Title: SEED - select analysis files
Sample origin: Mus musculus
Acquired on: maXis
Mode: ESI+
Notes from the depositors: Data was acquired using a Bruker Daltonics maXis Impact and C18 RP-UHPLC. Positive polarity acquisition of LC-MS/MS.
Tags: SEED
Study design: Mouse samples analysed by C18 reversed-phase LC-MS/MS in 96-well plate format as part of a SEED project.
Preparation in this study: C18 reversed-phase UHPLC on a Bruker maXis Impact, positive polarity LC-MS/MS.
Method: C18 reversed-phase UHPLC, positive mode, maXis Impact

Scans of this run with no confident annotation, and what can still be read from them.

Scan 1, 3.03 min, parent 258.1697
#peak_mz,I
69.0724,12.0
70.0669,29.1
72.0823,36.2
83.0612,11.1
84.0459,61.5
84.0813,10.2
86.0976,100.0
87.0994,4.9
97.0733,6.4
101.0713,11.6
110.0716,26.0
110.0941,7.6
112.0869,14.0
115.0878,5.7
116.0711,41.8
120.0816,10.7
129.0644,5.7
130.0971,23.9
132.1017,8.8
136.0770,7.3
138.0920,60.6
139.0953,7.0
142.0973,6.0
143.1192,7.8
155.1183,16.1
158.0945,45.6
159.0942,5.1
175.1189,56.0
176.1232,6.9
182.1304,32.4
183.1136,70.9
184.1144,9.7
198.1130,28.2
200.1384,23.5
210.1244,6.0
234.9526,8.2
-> Ion formula probably C13H24NO4+. The call may need more than this one scan.

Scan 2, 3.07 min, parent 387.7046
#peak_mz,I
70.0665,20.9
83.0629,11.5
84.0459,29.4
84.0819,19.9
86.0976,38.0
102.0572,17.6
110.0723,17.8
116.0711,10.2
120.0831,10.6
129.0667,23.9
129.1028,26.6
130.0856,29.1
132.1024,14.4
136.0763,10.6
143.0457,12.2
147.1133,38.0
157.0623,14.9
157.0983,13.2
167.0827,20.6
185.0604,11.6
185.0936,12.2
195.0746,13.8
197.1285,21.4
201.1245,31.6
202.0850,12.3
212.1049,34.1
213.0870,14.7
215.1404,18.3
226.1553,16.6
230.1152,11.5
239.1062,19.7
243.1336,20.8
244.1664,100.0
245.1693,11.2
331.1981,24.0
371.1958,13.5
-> By mass alone: 147.1133 C6H15N2O2+, 86.0976 C5H12N+, 84.0819 C5H10N+. Possible markers: 84.0819 (lysine or pipecolate immonium).

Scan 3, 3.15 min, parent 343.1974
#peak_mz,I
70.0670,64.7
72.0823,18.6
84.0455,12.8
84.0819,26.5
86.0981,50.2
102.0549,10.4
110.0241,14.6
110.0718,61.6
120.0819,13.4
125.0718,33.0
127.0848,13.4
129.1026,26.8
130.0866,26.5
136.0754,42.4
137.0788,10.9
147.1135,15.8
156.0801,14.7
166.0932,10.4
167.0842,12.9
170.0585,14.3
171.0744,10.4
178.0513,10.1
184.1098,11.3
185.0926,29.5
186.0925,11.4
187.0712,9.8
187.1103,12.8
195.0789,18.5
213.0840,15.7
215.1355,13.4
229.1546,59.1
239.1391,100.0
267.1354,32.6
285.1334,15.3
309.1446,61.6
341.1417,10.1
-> C15H27N4O5+; most likely C15H26N4O5 as [M+H]+. No structure assigned.

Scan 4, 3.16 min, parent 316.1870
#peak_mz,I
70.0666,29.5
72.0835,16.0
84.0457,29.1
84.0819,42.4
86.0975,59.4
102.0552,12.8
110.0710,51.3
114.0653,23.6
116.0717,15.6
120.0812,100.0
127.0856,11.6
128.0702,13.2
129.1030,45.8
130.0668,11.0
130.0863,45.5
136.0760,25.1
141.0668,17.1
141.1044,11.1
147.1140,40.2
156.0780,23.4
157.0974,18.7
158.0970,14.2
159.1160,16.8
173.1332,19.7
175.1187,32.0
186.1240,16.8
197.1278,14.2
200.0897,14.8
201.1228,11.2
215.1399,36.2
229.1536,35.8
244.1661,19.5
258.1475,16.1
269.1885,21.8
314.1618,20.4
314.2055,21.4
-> C14H26N3O5+; most likely C14H25N3O5 as [M+H]+. No structure assigned.

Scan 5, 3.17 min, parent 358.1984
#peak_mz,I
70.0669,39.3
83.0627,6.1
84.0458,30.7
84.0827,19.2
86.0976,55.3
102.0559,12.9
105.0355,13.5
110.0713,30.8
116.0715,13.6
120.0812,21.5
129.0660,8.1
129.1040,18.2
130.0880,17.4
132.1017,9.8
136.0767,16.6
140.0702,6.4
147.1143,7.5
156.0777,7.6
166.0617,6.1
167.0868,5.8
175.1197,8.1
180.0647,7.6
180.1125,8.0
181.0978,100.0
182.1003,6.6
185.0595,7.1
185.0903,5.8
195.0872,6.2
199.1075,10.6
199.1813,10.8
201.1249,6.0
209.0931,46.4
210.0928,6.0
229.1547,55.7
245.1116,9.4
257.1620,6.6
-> C16H28N3O6+; most likely C16H27N3O6 as [M+H]+. No structure assigned.

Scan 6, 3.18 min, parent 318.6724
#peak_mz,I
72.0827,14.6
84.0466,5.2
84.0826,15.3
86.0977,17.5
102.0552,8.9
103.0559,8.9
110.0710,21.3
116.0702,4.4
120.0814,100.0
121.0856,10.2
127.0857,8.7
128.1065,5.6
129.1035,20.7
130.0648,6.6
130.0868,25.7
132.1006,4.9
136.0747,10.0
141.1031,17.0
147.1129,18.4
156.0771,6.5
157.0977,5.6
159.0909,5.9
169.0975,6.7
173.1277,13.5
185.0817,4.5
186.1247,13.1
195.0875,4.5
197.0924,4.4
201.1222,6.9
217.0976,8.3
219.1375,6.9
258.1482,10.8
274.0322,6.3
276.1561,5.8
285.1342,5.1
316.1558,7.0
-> By mass alone: 110.0710 C5H8N3+, 102.0552 C4H8NO2+, 86.0977 C5H12N+. Possible markers: 110.0710 (histidine immonium), 86.0977 (leucine or isoleucine immonium).

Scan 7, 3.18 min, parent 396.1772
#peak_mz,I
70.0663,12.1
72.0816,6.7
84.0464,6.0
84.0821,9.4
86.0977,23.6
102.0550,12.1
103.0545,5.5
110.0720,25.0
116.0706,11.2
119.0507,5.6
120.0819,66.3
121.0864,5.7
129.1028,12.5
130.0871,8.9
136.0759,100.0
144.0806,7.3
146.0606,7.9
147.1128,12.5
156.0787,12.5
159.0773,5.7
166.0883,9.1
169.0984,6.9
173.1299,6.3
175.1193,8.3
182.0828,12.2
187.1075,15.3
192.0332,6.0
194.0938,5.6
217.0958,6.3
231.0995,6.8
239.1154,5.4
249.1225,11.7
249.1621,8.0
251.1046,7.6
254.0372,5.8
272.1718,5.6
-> Ion formula probably C18H26N3O7+.

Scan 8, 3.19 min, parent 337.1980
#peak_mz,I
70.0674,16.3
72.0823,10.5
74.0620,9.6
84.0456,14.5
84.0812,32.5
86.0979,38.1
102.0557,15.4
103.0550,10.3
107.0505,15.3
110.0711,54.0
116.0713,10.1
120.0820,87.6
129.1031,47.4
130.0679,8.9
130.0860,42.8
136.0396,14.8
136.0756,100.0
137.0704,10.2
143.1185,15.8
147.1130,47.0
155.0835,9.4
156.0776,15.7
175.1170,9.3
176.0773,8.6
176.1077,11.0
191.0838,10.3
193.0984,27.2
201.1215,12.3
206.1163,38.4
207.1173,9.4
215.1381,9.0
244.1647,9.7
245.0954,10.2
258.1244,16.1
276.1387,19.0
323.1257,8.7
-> By mass alone: 147.1130 C6H15N2O2+, 129.1031 C6H13N2O+, 110.0711 C5H8N3+. Possible markers: 110.0711 (histidine immonium).

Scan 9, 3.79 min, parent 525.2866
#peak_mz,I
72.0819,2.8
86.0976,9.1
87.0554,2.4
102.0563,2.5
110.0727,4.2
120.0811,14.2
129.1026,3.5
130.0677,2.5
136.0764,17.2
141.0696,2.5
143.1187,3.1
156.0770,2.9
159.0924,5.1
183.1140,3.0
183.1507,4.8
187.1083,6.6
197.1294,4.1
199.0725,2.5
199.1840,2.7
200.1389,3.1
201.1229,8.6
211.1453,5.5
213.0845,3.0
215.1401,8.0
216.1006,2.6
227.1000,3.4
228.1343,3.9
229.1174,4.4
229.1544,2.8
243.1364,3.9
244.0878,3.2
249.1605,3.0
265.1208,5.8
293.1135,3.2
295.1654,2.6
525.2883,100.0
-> By mass alone: 159.0924 C10H11N2+, 143.1187 C7H15N2O+, 86.0976 C5H12N+. Possible markers: 159.0924 (tryptophan immonium), 86.0976 (leucine or isoleucine immonium).

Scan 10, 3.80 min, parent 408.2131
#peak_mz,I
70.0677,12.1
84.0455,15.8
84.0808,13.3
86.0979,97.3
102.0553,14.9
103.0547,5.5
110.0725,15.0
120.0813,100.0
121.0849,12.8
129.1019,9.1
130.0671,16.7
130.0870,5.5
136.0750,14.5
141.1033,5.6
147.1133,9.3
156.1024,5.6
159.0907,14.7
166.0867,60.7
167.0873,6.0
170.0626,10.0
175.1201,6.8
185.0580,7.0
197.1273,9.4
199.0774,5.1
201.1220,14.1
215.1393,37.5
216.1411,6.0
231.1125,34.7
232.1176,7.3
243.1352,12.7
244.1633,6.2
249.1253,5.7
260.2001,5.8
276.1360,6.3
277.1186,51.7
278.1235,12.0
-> C20H30N3O6+; most likely C20H29N3O6 as [M+H]+. No structure assigned.
Possible structures for C20H29N3O6 [M+H]+ (probability): Ile-Glu-Phe, CCC(C)C(N)C(=O)NC(CCC(=O)O)C(=O)NC(Cc1ccccc1)C(=O)O 0.17; Leu-Glu-Phe, CC(C)CC(N)C(=O)NC(CCC(=O)O)C(=O)NC(Cc1ccccc1)C(=O)O 0.13; not listed 0.70

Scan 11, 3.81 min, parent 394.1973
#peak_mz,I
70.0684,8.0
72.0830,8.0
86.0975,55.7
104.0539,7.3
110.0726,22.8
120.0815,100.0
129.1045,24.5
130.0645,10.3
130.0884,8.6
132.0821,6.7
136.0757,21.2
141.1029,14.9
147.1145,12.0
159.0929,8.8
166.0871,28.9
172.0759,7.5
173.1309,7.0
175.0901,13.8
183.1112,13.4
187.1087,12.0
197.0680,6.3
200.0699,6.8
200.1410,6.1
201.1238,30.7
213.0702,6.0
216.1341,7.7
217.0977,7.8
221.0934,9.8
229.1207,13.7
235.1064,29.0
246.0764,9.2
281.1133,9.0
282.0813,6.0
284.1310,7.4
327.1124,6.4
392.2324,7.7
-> [M+H]+ of C19H27N3O6; a weak lead is Leu-Asp-Phe, CC(C)CC(N)C(=O)NC(CC(=O)O)C(=O)NC(Cc1ccccc1)C(=O)O or something close to it.
Possible structures for C19H27N3O6 [M+H]+ (probability): Leu-Asp-Phe, CC(C)CC(N)C(=O)NC(CC(=O)O)C(=O)NC(Cc1ccccc1)C(=O)O 0.39; Ile-Asp-Phe, CCC(C)C(N)C(=O)NC(CC(=O)O)C(=O)NC(Cc1ccccc1)C(=O)O 0.07; not listed 0.54

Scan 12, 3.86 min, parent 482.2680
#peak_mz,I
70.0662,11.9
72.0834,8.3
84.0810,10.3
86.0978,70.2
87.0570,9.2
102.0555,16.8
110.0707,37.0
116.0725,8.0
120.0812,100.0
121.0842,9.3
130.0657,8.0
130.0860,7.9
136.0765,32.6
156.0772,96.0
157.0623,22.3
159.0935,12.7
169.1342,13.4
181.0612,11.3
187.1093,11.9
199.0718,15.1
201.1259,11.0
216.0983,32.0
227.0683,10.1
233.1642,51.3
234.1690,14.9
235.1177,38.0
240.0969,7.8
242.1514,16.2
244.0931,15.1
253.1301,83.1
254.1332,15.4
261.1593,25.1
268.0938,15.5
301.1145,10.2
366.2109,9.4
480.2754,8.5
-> By mass alone: 156.0772 C6H10N3O2+, 136.0765 C8H10NO+, 102.0555 C4H8NO2+. Possible markers: 136.0765 (tyrosine immonium).

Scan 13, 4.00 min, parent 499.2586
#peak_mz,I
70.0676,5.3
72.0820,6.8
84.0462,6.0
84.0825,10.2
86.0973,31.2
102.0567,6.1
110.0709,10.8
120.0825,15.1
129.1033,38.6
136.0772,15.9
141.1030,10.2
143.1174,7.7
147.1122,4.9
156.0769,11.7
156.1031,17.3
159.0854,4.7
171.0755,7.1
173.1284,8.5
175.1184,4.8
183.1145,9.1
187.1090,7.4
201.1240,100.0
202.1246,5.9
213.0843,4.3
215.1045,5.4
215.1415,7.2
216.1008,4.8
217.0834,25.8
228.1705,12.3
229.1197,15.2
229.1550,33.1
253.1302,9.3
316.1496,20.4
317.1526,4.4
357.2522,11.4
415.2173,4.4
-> By mass alone: 156.1031 C8H14NO2+, 129.1033 C6H13N2O+, 86.0973 C5H12N+. Possible markers: 86.0973 (leucine or isoleucine immonium).

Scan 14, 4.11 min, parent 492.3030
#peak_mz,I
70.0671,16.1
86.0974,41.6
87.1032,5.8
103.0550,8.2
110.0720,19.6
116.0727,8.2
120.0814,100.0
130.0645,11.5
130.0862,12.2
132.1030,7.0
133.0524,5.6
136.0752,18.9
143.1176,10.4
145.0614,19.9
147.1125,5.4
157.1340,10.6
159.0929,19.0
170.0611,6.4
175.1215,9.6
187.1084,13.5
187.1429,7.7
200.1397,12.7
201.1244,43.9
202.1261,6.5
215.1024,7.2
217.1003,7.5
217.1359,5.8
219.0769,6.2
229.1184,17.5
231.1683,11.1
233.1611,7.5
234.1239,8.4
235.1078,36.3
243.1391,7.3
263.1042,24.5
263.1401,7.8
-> By mass alone: 145.0614 C5H9N2O3+, 103.0550 C8H7+, 86.0974 C5H12N+. Possible markers: 86.0974 (leucine or isoleucine immonium).

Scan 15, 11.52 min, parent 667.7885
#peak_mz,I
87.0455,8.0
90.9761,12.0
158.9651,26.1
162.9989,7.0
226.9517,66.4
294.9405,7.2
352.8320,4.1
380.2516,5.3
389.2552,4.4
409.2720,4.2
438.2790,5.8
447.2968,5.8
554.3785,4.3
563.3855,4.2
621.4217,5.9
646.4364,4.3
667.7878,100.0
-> Likely inorganic or metal-containing ion.

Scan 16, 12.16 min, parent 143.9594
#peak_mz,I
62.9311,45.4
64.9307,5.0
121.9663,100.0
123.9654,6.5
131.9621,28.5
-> Likely inorganic or metal-containing ion.
